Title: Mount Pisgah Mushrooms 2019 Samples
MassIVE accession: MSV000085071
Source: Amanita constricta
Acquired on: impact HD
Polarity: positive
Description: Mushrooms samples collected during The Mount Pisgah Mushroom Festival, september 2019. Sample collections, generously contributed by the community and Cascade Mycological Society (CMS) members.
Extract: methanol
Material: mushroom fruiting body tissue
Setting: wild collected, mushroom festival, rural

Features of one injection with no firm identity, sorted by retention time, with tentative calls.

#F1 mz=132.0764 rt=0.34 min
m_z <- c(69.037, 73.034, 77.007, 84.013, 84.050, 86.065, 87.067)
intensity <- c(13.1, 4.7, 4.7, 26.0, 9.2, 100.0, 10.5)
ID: Ion formula probably C4H10N3O2+. A better scan would help confirm this. Some main peaks are unassigned, so the spectrum may be mixed.

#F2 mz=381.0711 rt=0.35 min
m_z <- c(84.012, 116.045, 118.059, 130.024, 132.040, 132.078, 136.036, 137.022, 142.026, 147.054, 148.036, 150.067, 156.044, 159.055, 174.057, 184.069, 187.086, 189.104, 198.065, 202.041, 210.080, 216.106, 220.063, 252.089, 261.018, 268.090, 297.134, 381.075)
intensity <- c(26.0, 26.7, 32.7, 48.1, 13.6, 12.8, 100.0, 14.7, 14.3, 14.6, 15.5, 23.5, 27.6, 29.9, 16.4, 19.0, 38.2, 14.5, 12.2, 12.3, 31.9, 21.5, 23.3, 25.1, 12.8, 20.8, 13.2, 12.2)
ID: Likely inorganic or metal-containing ion. A better scan would help confirm this. (p = 0.78)

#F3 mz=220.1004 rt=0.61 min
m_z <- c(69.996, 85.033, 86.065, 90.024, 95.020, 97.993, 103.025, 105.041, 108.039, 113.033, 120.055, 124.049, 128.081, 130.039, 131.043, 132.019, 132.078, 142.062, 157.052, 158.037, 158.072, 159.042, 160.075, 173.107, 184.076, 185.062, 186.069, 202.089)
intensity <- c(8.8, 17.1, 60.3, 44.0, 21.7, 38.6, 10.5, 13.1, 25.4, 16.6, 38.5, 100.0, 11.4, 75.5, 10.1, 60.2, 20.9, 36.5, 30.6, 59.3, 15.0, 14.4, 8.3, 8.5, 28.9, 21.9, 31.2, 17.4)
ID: Precursor loses H2O to 202.089, H2O + NH3 to 185.062.

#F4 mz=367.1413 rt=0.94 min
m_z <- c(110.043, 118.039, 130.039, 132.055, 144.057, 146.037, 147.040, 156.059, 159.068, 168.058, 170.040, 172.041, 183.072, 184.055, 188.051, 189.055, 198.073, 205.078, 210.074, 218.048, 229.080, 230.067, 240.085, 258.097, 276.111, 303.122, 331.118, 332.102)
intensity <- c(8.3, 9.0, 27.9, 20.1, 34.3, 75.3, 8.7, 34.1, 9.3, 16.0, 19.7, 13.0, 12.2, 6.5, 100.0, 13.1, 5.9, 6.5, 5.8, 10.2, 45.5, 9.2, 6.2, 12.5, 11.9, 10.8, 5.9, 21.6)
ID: Low-mass fragments fit 132.055 C7H6N3+, 130.039 C7H4N3+.

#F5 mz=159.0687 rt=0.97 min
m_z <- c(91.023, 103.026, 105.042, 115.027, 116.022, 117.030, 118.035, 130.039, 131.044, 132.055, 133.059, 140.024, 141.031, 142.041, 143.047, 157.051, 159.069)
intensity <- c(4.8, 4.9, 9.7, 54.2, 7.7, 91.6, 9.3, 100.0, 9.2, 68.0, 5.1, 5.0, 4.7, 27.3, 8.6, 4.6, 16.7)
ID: Precursor loses NH3 to 142.041.

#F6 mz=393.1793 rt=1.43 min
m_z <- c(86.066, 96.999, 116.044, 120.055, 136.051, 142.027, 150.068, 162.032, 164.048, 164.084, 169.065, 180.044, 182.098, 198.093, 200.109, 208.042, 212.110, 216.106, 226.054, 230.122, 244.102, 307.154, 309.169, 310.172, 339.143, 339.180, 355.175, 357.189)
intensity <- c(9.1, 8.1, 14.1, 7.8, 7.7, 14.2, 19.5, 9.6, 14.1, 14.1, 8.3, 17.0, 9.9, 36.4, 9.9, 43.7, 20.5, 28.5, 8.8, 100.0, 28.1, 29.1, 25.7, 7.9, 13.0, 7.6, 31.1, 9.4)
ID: Low-mass fragments fit 120.055 C6H6N3+.

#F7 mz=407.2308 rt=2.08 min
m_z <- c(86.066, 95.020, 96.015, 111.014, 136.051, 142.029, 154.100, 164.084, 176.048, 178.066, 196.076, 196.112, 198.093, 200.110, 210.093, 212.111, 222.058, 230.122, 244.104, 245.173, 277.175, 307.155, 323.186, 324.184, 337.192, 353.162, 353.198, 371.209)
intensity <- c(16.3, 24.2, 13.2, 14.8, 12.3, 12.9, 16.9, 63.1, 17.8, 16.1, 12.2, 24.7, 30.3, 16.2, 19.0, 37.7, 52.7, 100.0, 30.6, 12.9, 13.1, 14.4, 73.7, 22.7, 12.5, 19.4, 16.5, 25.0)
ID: Precursor loses 2 H2O to 371.209, 3 H2O to 353.198.

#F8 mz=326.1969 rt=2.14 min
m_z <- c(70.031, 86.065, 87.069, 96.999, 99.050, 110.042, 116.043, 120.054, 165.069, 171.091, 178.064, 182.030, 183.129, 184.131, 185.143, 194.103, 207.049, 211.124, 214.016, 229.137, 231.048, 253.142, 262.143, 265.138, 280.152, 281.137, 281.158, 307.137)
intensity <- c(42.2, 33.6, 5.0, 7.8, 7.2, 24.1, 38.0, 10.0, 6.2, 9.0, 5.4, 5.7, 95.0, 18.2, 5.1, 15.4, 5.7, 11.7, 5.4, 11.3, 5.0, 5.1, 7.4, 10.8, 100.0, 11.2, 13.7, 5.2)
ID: Precursor loses C2H7N to 281.137. Low-mass fragments fit 171.091 C11H11N2+.

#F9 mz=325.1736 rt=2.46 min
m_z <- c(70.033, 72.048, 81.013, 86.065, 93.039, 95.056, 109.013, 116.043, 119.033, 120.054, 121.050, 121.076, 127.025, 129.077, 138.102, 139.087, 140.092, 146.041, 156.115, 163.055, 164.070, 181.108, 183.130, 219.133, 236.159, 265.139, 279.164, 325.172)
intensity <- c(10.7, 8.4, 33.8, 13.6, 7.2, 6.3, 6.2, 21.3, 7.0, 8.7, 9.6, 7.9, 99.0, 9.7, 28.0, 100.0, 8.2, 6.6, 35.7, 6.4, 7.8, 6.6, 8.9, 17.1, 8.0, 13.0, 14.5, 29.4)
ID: Low-mass fragments fit 139.087 C7H11N2O+, 138.102 C7H12N3+, 121.076 C7H9N2+.

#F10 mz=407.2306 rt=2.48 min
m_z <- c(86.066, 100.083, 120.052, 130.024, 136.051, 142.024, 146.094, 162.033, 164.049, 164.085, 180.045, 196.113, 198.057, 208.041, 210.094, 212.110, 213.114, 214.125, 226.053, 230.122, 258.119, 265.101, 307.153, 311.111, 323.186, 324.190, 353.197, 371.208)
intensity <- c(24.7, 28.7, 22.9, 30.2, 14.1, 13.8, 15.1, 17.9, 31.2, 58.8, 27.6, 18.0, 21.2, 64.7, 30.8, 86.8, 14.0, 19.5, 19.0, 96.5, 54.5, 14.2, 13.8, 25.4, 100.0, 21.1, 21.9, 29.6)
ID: Precursor loses 2 H2O to 371.208, 3 H2O to 353.197.

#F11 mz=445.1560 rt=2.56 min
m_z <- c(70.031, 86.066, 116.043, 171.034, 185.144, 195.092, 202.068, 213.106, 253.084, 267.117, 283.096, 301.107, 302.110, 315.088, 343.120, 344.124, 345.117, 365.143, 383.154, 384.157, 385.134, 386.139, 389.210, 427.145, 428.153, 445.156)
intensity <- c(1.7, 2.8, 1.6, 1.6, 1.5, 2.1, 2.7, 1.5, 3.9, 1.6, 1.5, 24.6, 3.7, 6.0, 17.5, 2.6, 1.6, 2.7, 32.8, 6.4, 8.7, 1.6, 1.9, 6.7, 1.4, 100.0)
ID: Precursor loses H2O to 427.145, C2H4O2 to 385.134. Formula candidates: C21H25N4O5S+, score 0.16.

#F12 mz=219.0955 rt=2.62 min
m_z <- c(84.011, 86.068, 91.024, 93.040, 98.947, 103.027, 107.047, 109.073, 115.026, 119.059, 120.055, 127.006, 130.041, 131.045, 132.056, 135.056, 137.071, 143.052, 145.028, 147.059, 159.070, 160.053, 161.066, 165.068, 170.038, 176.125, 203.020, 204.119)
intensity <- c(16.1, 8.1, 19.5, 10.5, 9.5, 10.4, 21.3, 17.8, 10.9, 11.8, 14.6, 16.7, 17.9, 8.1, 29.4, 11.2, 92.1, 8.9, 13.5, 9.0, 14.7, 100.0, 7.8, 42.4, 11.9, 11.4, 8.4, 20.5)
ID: Low-mass fragments fit 120.055 C6H6N3+.

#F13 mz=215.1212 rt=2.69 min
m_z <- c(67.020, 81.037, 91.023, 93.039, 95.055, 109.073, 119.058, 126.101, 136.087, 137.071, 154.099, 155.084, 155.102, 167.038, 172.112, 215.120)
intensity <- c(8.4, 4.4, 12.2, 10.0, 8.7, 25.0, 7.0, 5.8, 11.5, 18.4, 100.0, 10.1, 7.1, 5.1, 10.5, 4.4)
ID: Unassigned.

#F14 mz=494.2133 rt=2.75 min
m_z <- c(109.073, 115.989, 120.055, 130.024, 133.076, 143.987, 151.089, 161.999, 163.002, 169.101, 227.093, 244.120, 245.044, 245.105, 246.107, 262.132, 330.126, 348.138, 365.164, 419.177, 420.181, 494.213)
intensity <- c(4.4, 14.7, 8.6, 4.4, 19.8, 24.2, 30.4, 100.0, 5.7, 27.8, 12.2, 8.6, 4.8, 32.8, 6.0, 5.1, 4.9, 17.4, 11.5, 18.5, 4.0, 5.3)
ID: Low-mass fragments fit 169.101 C13H13+, 133.076 C8H9N2+, 120.055 C6H6N3+.

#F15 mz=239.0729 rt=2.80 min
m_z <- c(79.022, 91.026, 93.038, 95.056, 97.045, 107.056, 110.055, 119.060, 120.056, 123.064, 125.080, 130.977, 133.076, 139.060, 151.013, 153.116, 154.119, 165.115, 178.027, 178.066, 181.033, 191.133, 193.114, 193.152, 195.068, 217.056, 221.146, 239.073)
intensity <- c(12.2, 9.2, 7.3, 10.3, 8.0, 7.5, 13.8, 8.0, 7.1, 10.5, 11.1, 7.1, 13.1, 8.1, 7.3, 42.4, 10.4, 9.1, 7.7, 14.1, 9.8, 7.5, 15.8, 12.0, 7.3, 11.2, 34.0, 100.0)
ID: Unassigned.

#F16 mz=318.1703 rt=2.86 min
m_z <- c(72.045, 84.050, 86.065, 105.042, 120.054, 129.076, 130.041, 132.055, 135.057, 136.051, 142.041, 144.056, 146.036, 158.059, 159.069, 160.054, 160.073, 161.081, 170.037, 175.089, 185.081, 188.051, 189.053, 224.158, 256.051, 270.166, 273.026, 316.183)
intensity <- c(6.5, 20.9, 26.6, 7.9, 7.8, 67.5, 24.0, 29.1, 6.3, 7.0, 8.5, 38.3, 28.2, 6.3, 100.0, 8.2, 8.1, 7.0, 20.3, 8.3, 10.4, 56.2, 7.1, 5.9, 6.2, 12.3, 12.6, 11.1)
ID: Ion formula probably C18H24NO4+. A better scan would help confirm this. Some main peaks are unassigned, so the spectrum may be mixed.

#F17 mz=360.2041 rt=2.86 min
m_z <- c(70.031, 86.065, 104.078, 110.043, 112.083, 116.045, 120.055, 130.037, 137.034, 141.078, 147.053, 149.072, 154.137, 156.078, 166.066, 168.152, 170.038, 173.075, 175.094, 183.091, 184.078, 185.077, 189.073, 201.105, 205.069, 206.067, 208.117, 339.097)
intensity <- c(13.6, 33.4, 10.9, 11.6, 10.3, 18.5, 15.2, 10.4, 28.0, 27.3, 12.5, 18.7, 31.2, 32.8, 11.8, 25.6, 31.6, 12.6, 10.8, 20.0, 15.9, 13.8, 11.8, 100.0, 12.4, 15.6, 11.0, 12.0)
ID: Low-mass fragments fit 120.055 C6H6N3+.

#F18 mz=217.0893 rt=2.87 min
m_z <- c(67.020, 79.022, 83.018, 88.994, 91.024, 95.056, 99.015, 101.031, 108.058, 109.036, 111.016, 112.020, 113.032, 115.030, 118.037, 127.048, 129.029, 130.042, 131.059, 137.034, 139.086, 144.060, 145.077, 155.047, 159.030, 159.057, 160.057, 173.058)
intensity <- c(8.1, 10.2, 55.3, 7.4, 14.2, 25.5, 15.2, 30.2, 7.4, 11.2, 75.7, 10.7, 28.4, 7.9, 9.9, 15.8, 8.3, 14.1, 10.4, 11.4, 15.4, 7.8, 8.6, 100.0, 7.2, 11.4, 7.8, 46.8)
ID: Not annotated.

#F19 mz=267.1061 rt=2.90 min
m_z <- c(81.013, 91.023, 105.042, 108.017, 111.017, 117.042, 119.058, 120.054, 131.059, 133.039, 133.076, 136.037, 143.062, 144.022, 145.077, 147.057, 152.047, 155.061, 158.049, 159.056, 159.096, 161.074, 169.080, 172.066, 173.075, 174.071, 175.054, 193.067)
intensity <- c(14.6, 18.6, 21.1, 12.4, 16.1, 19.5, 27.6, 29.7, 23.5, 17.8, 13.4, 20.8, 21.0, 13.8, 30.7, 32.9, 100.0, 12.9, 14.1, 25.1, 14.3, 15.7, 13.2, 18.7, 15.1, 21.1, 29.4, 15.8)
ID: No annotation.
